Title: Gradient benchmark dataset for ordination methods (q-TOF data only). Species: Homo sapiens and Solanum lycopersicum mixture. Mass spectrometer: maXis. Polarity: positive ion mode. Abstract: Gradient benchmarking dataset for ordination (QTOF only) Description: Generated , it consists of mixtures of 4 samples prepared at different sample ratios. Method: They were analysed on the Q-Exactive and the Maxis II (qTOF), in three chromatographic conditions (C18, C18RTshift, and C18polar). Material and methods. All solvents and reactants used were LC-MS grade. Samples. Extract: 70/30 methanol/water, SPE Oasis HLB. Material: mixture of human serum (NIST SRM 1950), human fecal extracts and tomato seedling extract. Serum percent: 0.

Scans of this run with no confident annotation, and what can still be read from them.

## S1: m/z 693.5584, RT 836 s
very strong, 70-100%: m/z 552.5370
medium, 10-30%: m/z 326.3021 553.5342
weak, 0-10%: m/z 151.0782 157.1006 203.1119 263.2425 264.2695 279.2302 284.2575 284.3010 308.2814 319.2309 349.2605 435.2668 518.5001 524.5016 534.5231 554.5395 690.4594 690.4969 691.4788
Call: Probably PE-Cer 35:0;O3, C37H77N2O7P, as [M+H]+.
Fragment ions: m/z 264.2695 C18H34N+ | m/z 279.2302 C13H31N2O4+ | m/z 552.5370 C35H70NO3+ | m/z 553.5342 C34H69N2O3+

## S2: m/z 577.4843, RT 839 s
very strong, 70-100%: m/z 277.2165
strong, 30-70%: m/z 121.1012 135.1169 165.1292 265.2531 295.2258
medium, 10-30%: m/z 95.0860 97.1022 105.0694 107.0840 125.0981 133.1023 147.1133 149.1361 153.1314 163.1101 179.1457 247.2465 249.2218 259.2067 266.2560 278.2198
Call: Tentative composition C36H65O5+.

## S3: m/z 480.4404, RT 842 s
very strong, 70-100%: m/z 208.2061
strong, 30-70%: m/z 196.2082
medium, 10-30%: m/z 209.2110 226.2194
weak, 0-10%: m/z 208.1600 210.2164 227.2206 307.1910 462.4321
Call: Tentatively the lipid Cer 30:2;O2 (C30H57NO3, [M+H]+).
Fragment ions: m/z 196.2082 C13H26N+ | m/z 208.2061 C14H26N+ | m/z 226.2194 C14H28NO+ | m/z 462.4321 C30H56NO2+ loss of H2O

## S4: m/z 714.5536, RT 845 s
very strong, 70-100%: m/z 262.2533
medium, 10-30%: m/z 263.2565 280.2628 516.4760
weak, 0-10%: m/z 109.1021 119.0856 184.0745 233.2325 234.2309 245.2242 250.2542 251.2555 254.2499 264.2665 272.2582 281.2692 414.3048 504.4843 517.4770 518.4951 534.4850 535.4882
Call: Ion C40H76NO9+, likely [M+H]+ of C40H75NO9; structure open. Class: Sphingolipids.
Fragment ions: m/z 250.2542 C17H32N+ | m/z 262.2533 C18H32N+ | m/z 272.2582 C16H34NO2+ | m/z 504.4843 C33H62NO2+

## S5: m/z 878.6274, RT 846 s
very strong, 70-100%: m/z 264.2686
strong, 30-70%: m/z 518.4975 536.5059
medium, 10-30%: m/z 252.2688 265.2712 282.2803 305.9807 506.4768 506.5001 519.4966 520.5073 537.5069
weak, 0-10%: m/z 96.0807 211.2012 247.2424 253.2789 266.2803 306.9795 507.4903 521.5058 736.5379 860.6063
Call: Tentatively the lipid Hex2Cer 34:1;O3 (C46H87NO14, [M+H]+).
Fragment ions: m/z 247.2424 C18H31+ | m/z 252.2688 C17H34N+ | m/z 264.2686 C18H34N+ | m/z 282.2803 C18H36NO+ | m/z 518.4975 C34H64NO2+ | m/z 536.5059 C34H66NO3+

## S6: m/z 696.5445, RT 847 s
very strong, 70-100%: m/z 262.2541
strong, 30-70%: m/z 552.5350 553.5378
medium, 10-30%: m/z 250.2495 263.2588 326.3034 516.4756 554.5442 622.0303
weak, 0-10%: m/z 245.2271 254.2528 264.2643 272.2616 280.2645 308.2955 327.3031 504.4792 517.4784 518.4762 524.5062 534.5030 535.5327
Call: [M+H]+ of HexCer 34:3;O2, C40H73NO8. A better scan would help confirm this.
Fragment ions: m/z 245.2271 C18H29+ | m/z 262.2541 C18H32N+ | m/z 272.2616 C16H34NO2+ | m/z 280.2645 C18H34NO+ | m/z 308.2955 C20H38NO+ | m/z 504.4792 C33H62NO2+ | m/z 517.4784 C38H61+ | m/z 518.4762 C37H60N+ | m/z 524.5062 C33H66NO3+ | m/z 552.5350 C35H70NO3+ | m/z 553.5378 C39H69O+

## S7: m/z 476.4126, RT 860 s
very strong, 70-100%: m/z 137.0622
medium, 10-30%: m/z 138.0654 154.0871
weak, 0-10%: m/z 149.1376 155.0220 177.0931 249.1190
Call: Tentative composition C30H54NO3+. A better scan would help confirm this. Some main peaks are unassigned, so the spectrum may be mixed.

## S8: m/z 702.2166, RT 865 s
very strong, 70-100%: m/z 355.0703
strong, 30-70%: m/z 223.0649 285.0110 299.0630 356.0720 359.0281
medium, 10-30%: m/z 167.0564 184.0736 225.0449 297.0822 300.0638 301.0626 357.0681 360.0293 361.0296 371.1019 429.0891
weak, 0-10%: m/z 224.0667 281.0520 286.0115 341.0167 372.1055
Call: Reads as siloxane background ion.

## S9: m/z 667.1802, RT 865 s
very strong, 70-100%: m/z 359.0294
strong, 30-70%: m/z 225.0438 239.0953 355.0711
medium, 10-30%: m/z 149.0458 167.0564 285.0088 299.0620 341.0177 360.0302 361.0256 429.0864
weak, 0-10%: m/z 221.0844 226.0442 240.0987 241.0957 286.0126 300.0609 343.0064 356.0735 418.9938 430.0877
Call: Reads as siloxane background ion.

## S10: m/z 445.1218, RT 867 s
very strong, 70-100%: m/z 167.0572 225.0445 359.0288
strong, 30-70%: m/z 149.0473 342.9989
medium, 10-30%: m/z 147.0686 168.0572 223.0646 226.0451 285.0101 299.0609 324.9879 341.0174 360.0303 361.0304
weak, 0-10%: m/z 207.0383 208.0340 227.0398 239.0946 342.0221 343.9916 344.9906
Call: Reads as siloxane background ion.

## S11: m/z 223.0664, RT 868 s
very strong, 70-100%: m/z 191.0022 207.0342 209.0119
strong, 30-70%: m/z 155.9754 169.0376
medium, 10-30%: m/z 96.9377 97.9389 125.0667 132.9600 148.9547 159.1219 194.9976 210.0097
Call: Reads as metal adduct ion.

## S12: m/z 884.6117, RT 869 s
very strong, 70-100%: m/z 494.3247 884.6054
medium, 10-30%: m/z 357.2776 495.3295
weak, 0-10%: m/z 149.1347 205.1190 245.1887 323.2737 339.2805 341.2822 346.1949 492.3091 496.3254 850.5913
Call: Tentatively the lipid Hex2Cer 34:1;O2 (C46H87NO13, [M+Na]+). Another ion of the same compound would help confirm this.
Fragment ions: m/z 341.2822 C22H38NaO+ | m/z 357.2776 C22H38NaO2+ | m/z 884.6054 precursor

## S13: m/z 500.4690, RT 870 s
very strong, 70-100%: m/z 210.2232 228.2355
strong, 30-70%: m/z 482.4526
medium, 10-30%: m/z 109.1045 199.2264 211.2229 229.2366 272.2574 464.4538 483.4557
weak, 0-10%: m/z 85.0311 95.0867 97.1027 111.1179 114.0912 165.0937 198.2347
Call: Ion formula C30H62NO4+; adduct and structure open. A better scan would help confirm this.

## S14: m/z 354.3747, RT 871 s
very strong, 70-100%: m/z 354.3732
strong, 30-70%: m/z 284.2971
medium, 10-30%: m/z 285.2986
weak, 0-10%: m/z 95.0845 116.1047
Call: Ion C23H48NO+, likely [M+H]+ of C23H47NO; structure open.
Fragment ions: m/z 284.2971 C18H38NO+ loss of C5H10 | m/z 354.3732 precursor
Structure candidates for C23H47NO [M+H]+, most likely first: amylamine-C18:0, CCCCCCCCCCCCCCCCCC(=O)NCCCCC: 0.11 | N-(3-methylbutyl)octadecanamide, CCCCCCCCCCCCCCCCCC(=O)NCCC(C)C: 0.05 | something else: 0.84

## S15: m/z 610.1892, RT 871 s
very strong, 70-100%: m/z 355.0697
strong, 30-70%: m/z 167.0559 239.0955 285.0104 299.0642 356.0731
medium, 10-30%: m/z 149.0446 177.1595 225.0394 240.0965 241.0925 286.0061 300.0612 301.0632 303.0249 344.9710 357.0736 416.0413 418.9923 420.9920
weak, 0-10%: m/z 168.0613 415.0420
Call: Reads as siloxane background ion. A better scan would help confirm this.

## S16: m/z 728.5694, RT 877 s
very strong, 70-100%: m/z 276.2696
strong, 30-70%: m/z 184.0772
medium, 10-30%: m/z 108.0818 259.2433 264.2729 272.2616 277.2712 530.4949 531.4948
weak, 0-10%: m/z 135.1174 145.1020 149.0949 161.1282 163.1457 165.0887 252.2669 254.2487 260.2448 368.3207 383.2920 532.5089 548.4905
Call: Fragments with one fitting formula: 145.1020 C11H13+, 135.1174 C10H15+, 108.0818 C7H10N+. Formula: undetermined. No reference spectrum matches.

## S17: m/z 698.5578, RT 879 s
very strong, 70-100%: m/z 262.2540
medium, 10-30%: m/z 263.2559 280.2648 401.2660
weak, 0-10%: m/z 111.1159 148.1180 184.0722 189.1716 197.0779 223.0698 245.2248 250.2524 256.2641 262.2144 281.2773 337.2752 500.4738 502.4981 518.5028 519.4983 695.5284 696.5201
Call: Tentatively the lipid HexCer 34:2;O2 (C40H75NO8, [M+H]+).
Fragment ions: m/z 256.2641 C16H34NO+ | m/z 262.2540 C18H32N+ | m/z 280.2648 C18H34NO+ | m/z 337.2752 C21H37O3+ | m/z 500.4738 C30H62NO4+

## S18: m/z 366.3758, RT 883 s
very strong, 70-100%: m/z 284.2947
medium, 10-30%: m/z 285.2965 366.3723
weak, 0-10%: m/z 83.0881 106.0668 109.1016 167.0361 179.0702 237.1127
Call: [M+H]+ of C24H47NO; a weak lead is N-cyclohexyloctadecanamide, CCCCCCCCCCCCCCCCCC(=O)NC1CCCCC1 or something close to it.
Fragment ions: m/z 109.1016 C8H13+ | m/z 284.2947 C18H38NO+ loss of C6H10 | m/z 366.3723 precursor
Structure candidates for C24H47NO [M+H]+, most likely first: N-cyclohexyloctadecanamide, CCCCCCCCCCCCCCCCCC(=O)NC1CCCCC1: 0.52 | something else: 0.48

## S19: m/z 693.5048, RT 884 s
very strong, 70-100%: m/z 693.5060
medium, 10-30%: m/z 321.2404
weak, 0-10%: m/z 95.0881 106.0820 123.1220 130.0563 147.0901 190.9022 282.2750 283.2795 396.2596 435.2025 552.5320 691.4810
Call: Tentative composition C42H70NaO6+. Another ion of the same compound would help confirm this.

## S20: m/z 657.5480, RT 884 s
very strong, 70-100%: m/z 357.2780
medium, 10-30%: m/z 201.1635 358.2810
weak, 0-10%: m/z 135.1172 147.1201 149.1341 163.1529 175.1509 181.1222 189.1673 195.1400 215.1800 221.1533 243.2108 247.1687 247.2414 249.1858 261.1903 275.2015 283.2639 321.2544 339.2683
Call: Ion formula C42H73O5+; adduct and structure open. A better scan would help confirm this.

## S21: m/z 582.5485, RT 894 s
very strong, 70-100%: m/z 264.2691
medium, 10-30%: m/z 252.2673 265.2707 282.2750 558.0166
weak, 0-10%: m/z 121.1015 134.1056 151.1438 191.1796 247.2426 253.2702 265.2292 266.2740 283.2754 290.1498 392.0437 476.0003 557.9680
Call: Probably Cer 36:1;O3, C36H71NO4, as [M+H]+. A better scan would help confirm this.
Fragment ions: m/z 247.2426 C18H31+ | m/z 264.2691 C18H34N+

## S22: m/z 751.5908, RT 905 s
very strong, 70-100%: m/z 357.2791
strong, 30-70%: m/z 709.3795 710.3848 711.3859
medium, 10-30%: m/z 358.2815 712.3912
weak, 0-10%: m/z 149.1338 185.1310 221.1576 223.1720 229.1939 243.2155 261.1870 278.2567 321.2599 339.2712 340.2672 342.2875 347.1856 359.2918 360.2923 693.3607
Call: Tentative composition C48H79O6+. A better scan would help confirm this. Some main peaks are unassigned, so the spectrum may be mixed.
